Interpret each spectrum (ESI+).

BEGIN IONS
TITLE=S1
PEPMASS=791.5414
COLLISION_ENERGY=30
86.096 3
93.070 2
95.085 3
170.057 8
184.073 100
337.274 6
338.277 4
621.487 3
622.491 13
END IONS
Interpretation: Tentatively CCC=CCC=CCC=CCCCCCCCC(=O)OCC(COP(=O)(O)OCCN(C)C)OC(=O)CCCC=CCC=CCC=CCC=CCCCCC or a related isomer (C45H76NO8P, [M+H]+). Likely class: Glycerophospholipids. The selected precursor is its M+1 isotope peak. Estimated probability 0.52. Eluted at 502 s.

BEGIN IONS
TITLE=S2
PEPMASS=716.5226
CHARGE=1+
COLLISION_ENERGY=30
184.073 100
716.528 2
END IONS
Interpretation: Likely formula C39H74NO8P ([M+H]+, ion C39H75NO8P+). Likely class: Glycerophospholipids. Estimated probability 0.83. Eluted at 502 s.
Annotated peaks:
- m/z 184.073 C5H15NO4P+
- m/z 716.528 C39H75NO8P+ precursor

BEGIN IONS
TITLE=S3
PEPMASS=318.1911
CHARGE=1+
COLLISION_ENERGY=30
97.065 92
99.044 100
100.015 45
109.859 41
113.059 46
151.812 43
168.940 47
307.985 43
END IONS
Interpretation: Likely formula C15H24O6 ([M+NH4]+, ion C15H28NO6+). This scan alone may not settle the call. Estimated probability 0.87. Eluted at 502 s.
Annotated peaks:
- m/z 97.065 C6H9O+
- m/z 99.044 C5H7O2+
- m/z 113.059 C6H9O2+

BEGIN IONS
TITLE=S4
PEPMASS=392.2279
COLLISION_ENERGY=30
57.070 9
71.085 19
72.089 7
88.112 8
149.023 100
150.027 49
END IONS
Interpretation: Tentative composition C18H34NO8+. This ion alone may not settle the call. Estimated probability 0.77. The spectrum may be mixed. Eluted at 502 s.
Annotated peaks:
- m/z 57.070 C4H9+
- m/z 71.085 C5H11+
- m/z 88.112 C5H14N+
- m/z 149.023 C8H5O3+

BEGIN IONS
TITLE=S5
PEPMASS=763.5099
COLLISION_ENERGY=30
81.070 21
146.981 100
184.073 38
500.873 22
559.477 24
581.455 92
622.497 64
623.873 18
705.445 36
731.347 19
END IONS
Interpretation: Composition C43H73NO8P+; not identified further. The selected precursor is its M+1 isotope peak. Eluted at 502 s.

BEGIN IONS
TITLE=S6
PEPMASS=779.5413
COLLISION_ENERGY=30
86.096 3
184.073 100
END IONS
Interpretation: Likely the lipid PC 36:6 (C44H76NO8P, [M+H]+). The selected precursor is its M+1 isotope peak. Estimated probability 0.82. Eluted at 502 s.

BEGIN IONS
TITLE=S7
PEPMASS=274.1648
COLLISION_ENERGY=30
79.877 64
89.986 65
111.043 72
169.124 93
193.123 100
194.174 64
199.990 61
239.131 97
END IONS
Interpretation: Composition C13H24NO5+; not identified further. This scan alone may not settle the call. Eluted at 502 s.

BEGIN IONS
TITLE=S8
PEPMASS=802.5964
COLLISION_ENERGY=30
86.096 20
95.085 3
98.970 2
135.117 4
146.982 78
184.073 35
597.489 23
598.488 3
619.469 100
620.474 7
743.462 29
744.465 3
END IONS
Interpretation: Likely the lipid PC 36:2;O (C44H84NO9P, [M+H]+). This scan alone may not settle the call. Estimated probability 0.86. The spectrum may be mixed. Eluted at 503 s.
Annotated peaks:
- m/z 86.096 C5H12N+
- m/z 184.073 C5H15NO4P+
- m/z 619.469 C34H68O7P+

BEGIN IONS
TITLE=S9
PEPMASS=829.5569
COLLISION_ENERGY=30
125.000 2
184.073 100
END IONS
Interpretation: Likely the lipid PC 40:9 (C48H78NO8P, [M+H]+). The selected precursor is its M+1 isotope peak. Estimated probability 0.79. Eluted at 503 s.

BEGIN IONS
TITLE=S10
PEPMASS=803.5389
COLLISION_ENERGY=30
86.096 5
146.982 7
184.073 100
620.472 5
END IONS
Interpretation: Composition C44H78NNaO8P+; not identified further. Likely class: Glycerophospholipids. The selected precursor is its M+1 isotope peak. Estimated probability 0.97. Eluted at 503 s.

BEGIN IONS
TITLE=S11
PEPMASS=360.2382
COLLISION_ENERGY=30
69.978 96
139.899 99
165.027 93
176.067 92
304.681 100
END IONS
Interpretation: Tentative composition C18H34NO6+. This scan alone may not settle the call. Much of the strong signal is not assigned to this ion. The spectrum may be mixed. Eluted at 504 s.

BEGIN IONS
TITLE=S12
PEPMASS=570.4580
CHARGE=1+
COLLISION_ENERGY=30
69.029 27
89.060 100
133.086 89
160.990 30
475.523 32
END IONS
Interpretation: Likely formula C29H60O9 ([M+NH4]+, ion C29H64NO9+). Likely class: Organooxygen compounds. This scan alone may not settle the call. Estimated probability 0.86. Eluted at 504 s.
Ranked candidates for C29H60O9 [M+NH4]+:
- CCCCCCCCCCCCCOCCOCCOCCOCCOCCOCCOCCOCCO (0.29)
- CC(C)CCCCCCCCCCOCCOCCOCCOCCOCCOCCOCCOCCO (0.04)
- CCCCCCCCCCCCOCC(C)OCCOCCOCCOCCOCCOCCOCCO (0.03)
- other (0.64)
Annotated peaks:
- m/z 89.060 C4H9O2+
- m/z 133.086 C6H13O3+

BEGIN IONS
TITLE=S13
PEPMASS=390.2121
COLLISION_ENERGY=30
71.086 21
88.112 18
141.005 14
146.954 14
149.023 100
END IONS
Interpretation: By mass alone: 88.112 C5H14N+, 71.086 C5H11+. No formula scored well. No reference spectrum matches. The spectrum may be mixed. Eluted at 504 s.

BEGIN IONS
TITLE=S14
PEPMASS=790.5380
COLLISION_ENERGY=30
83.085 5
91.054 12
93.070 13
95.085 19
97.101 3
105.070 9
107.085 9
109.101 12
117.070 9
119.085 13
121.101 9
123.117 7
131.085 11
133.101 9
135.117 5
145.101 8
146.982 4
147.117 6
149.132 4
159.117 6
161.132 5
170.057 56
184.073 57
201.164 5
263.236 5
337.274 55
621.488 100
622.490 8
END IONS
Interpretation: Likely formula C45H76NO8P ([M+H]+, ion C45H77NO8P+). Likely class: Glycerophospholipids. Estimated probability 1.00. Eluted at 505 s.
Ranked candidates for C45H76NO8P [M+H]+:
- CCC=CCC=CCC=CCC=CCC=CCCCC(=O)OC(COC(=O)CCCCCCCC=CCC=CCCCCC)COP(=O)(O)OCCN(C)C (0.22)
- CCC=CCC=CCC=CCC=CCC=CCCCC(=O)OCC(COP(=O)(O)OCCN(C)C)OC(=O)CCCCCCCC=CCC=CCCCCC (0.17)
- other (0.61)
Annotated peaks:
- m/z 83.085 C6H11+
- m/z 91.054 C7H7+
- m/z 93.070 C7H9+
- m/z 95.085 C7H11+
- m/z 105.070 C8H9+
- m/z 107.085 C8H11+
- m/z 109.101 C8H13+
- m/z 117.070 C9H9+
- m/z 119.085 C9H11+
- m/z 121.101 C9H13+
- m/z 123.117 C9H15+
- m/z 131.085 C10H11+
- m/z 133.101 C10H13+
- m/z 135.117 C10H15+
- m/z 145.101 C11H13+
- m/z 147.117 C11H15+
- m/z 159.117 C12H15+
- m/z 161.132 C12H17+
- m/z 170.057 C4H13NO4P+
- m/z 184.073 C5H15NO4P+
- m/z 201.164 C15H21+
- m/z 263.236 C18H31O+
- m/z 337.274 C21H37O3+
- m/z 621.488 C41H65O4+

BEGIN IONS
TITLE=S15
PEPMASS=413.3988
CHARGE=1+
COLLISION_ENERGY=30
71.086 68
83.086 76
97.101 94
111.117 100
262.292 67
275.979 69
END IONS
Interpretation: Tentative composition C26H53O3+. Estimated probability 0.72. Eluted at 505 s.
Ranked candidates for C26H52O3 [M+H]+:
- hydroxyhexacosanoate, CCCCCCCCCCCCCCCCCCCCCCCCC(O)C(=O)O (0.30)
- 12-hydroxyhexacosanoic acid, CCCCCCCCCCCCCCC(O)CCCCCCCCCCC(=O)O (0.05)
- octyl 12-hydroxyoctadecanoate, CCCCCCCCOC(=O)CCCCCCCCCCC(O)CCCCCC (0.05)
- ethyl 2-hydroxytetracosanoate, CCCCCCCCCCCCCCCCCCCCCCC(O)C(=O)OCC (0.03)
- other (0.57)
Annotated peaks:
- m/z 71.086 C5H11+
- m/z 83.086 C6H11+
- m/z 97.101 C7H13+
- m/z 111.117 C8H15+

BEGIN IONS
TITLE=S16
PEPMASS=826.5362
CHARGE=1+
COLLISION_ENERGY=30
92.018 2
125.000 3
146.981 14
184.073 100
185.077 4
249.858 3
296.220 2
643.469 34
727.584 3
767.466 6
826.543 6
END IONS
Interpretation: Composition C46H78NNaO8P+; not identified further. This scan alone may not settle the call. Estimated probability 0.97. Eluted at 505 s.
Annotated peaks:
- m/z 146.981 C2H5NaO4P+
- m/z 826.543 C46H78NNaO8P+ precursor

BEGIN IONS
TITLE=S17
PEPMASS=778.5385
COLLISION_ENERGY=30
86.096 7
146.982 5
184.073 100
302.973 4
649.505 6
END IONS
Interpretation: Likely formula C44H76NO8P ([M+H]+, ion C44H77NO8P+). Estimated probability 0.93. Eluted at 505 s.
Annotated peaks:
- m/z 86.096 C5H12N+
- m/z 184.073 C5H15NO4P+

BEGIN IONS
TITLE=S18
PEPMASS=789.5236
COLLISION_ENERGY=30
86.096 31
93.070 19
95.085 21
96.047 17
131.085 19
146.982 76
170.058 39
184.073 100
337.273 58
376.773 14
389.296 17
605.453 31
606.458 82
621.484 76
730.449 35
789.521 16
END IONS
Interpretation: A weak lead: PE 40:8, C45H74NO8P, [M+H]+. The selected precursor is its M+1 isotope peak. Estimated probability 0.57. Eluted at 505 s.

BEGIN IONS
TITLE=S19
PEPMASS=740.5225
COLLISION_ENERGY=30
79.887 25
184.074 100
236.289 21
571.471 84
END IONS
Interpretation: Composition C41H75NO8P+; not identified further. Eluted at 505 s.

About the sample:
Organism: Caenorhabditis elegans
Mass spectrometer: Thermo Orbitrap ID-X Tribrid
This injection: medium: NGM plates with OP50, 51 mM NaCl; material: whole worms (day 1 adults); time: day 1 adult; genotype: wild type; method: positive mode lipidomics, C18; chromatography: Reversed phase; Thermo Accucore Vanquish C18+ UHPLC (100 x 2.1mm, 1.5um)
Project: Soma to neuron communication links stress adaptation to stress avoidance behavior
